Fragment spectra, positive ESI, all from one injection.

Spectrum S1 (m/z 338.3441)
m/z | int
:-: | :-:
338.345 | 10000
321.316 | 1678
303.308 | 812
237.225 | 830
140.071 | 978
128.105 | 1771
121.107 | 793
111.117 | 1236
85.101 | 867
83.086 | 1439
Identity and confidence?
Composition C22H44NO+; not identified further. This scan alone may not settle the call. Observed at 496 s.

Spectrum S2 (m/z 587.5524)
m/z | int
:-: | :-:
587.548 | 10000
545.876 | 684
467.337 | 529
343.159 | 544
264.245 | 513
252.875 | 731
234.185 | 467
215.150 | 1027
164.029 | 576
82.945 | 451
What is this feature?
Best ion formula, uncertain: C36H72N2NaO2+. This ion alone may not settle the call. Observed at 529 s.

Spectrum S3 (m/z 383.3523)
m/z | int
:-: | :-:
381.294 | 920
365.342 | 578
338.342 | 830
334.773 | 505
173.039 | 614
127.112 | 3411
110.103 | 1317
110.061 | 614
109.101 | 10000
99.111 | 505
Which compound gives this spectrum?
C24H47O3+; most likely C24H46O3 as [M+H]+. No structure assigned. Observed at 462 s.
Fragment ions: 109.101: C8H13+; 127.112: C8H15O+; 365.342: C24H45O2+ (H2O lost)

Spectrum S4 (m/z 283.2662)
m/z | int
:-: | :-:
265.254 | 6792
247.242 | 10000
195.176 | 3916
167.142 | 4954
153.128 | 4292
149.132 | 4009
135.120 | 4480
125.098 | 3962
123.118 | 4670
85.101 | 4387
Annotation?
Losses from the precursor: H2O to 265.254. Small ions: 123.118 C9H15+. No confident formula. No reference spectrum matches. Observed at 456 s.

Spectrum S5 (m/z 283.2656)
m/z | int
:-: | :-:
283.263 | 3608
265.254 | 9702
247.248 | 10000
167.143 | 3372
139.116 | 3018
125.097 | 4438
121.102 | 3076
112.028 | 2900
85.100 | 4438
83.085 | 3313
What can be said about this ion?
Best ion formula, uncertain: C18H35O2+. Much of the strong signal is not assigned to this ion. Observed at 454 s.

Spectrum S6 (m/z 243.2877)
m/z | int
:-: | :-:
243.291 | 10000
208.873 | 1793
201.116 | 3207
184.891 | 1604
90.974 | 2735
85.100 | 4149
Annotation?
Best ion formula, uncertain: C16H36N+. The selected precursor is its M+1 isotope peak. Observed at 492 s.

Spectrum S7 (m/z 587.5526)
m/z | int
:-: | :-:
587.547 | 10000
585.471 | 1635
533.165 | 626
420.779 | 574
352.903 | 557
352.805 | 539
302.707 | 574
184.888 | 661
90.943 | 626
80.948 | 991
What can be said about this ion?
Best ion formula, uncertain: C36H72N2NaO2+. This ion alone may not settle the call. Observed at 528 s.

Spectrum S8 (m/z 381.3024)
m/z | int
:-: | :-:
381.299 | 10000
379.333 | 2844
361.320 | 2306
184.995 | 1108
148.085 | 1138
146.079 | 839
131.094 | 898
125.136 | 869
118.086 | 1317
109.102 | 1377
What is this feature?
Small ions: 118.086 C5H12NO2+, 109.102 C8H13+. No confident formula. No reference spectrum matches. Observed at 447 s.

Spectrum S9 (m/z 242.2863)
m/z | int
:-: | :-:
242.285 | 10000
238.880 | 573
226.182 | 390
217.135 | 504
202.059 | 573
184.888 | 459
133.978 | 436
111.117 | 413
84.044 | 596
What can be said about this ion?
Composition C16H36N+; not identified further. This scan alone may not settle the call. Observed at 504 s.

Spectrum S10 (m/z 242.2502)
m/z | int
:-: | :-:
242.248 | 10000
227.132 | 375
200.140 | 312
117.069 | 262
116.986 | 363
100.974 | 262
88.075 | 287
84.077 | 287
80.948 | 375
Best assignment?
Best ion formula, uncertain: C15H32NO+. This scan alone may not settle the call. Observed at 444 s.

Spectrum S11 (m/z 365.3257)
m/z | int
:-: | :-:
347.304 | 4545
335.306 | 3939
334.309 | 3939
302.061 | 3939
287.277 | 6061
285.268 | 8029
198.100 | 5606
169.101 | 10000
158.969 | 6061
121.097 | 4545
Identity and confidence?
Losses from the precursor: C6H6 to 287.277. No confident formula. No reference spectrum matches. Observed at 442 s.

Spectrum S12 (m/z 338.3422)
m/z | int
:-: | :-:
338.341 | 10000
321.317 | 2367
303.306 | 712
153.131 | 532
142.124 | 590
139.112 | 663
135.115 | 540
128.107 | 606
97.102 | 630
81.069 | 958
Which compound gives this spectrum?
Tentatively the lipid FA 22:1 amide (C22H43NO, [M+H]+). Observed at 497 s.
Fragment ions: 81.069: C6H9+; 97.102: C7H13+; 128.107: C7H14NO+; 139.112: C9H15O+; 303.306: C22H39+ (H2O + NH3 lost); 321.317: C22H41O+ (NH3 lost); 338.341: precursor

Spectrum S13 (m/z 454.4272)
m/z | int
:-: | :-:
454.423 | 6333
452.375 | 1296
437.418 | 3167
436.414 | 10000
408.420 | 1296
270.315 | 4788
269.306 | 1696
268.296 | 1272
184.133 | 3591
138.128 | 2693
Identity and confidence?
Composition C28H56NO3+; not identified further. This scan alone may not settle the call. Observed at 496 s.
Fragment ions: 138.128: C9H16N+; 184.133: C10H18NO2+; 270.315: C18H40N+; 408.420: C27H54NO+ (CH2O2 lost); 436.414: C28H54NO2+ (H2O lost); 454.423: precursor

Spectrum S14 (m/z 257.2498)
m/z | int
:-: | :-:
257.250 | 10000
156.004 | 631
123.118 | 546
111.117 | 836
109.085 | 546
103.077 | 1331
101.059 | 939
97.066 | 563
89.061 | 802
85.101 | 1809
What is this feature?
No confident formula. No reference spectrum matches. Observed at 450 s.

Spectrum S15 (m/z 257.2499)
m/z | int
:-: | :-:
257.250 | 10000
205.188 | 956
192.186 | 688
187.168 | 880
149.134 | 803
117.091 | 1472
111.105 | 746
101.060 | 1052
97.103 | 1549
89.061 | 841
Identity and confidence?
Small ions: 89.061 C4H9O2+. No confident formula. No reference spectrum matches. Observed at 448 s.

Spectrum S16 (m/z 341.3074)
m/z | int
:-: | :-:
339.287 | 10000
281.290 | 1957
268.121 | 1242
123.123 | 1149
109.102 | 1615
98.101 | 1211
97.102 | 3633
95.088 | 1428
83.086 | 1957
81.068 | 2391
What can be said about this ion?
Composition C21H41O3+; not identified further. This scan alone may not settle the call. Observed at 445 s.

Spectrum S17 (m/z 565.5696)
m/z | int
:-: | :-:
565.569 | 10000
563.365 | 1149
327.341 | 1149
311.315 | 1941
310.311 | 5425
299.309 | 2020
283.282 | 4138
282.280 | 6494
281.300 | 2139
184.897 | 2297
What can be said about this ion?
Composition C36H73N2O2+; not identified further. This scan alone may not settle the call. Observed at 529 s.

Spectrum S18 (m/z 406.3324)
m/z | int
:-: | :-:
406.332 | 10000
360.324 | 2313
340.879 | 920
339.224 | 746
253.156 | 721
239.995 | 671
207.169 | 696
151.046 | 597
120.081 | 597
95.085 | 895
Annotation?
Best ion formula, uncertain: C25H44NO3+. Observed at 456 s.

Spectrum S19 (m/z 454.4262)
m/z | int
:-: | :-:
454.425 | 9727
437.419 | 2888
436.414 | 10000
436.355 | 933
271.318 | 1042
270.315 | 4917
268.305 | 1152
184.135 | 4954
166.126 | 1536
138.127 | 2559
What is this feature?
Composition C28H56NO3+; not identified further. This scan alone may not settle the call. Observed at 494 s.
Fragment ions: 138.127: C9H16N+; 270.315: C18H40N+; 436.414: C28H54NO2+ (H2O lost); 454.425: precursor
Ranked candidates for C28H55NO3 [M+H]+: 10-(octadecylamino)-10-oxodecanoic acid, CCCCCCCCCCCCCCCCCCNC(=O)CCCCCCCCC(=O)O (0.29); none of these (0.71)

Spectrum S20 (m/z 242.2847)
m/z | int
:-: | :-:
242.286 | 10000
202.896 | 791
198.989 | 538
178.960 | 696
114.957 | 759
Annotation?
Composition C16H36N+; not identified further. Observed at 479 s.

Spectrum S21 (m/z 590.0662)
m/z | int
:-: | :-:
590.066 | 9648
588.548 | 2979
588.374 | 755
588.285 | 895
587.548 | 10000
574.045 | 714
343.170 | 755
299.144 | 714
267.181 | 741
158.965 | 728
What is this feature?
Reads as inorganic or metal-containing ion. This scan alone may not settle the call. Observed at 528 s.

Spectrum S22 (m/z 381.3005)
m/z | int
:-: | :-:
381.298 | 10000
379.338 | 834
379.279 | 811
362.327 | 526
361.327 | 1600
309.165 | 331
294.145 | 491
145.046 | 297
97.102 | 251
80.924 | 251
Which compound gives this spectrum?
Composition C21H42NaO4+; not identified further. This ion alone may not settle the call. Observed at 445 s.

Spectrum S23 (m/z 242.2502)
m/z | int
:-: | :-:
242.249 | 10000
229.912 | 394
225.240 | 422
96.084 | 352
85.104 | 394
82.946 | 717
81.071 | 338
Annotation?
Best ion formula, uncertain: C15H32NO+. This scan alone may not settle the call. Observed at 450 s.

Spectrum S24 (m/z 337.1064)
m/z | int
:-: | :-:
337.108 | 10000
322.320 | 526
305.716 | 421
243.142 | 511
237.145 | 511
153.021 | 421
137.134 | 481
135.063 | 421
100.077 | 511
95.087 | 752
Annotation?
Best ion formula, uncertain: C18H18NaO5+. This ion alone may not settle the call. Observed at 457 s.

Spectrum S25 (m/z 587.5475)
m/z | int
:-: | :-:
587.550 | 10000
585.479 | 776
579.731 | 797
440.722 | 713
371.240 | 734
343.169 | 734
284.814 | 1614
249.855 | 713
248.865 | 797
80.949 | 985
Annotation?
Best ion formula, uncertain: C36H72N2NaO2+. This ion alone may not settle the call. Observed at 526 s.

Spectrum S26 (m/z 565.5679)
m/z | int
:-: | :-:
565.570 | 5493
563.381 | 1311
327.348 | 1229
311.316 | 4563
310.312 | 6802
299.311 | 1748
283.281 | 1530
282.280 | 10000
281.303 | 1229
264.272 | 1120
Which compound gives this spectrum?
Best ion formula, uncertain: C36H73N2O2+. Observed at 528 s.
Fragment ions: 282.280: C18H36NO+; 310.312: C20H40NO+; 565.570: precursor
Ranked candidates for C36H72N2O2 [M+H]+: N-[2-(hexadecanoylamino)ethyl]octadecanamide, CCCCCCCCCCCCCCCCCC(=O)NCCNC(=O)CCCCCCCCCCCCCCC (0.22); N-[4-(hexadecanoylamino)butyl]hexadecanamide, CCCCCCCCCCCCCCCC(=O)NCCCCNC(=O)CCCCCCCCCCCCCCC (0.07); none of these (0.71)

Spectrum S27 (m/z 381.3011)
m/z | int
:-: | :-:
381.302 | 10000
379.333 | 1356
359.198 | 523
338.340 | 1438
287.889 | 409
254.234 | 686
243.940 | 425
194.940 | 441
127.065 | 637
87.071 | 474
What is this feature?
Best ion formula, uncertain: C23H41O4+. This scan alone may not settle the call. Observed at 460 s.

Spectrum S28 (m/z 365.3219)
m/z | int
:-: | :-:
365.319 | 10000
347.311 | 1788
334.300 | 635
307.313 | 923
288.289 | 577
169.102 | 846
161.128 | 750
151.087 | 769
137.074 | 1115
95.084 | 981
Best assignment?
Losses from the precursor: H2O to 347.311. Small ions: 169.102 C13H13+. No confident formula. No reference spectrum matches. Observed at 441 s.

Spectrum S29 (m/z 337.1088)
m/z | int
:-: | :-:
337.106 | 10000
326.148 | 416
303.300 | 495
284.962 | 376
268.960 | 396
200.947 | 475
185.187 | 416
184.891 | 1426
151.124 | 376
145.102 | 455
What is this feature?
Small ions: 151.124 C9H15N2+, 145.102 C11H13+. No confident formula. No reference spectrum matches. Observed at 481 s.

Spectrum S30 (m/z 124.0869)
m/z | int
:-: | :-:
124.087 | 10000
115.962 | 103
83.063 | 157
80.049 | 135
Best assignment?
Composition C6H10N3+; not identified further. Observed at 510 s.

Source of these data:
Species: Homo sapiens
Instrument: impact
Run details: material: feces; method: C18 reverse phase, ESI positive, Maxis Impact HD; clinical group: healthy; extract: ethanol-water (9:1); time: day 0
Title: Malawi Legume Study
Accession: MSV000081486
